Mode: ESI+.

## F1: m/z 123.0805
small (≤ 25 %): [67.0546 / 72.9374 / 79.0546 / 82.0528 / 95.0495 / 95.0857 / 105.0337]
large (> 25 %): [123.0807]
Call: Composition C8H11O+; not identified further. This scan alone may not settle the call. Eluted at 34 s.

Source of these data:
Species: Homo sapiens
Instrument: Q Exactive
This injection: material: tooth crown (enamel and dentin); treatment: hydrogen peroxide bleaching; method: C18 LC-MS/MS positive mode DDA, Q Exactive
Data set: phase 3 300 human teeth samples
Tags: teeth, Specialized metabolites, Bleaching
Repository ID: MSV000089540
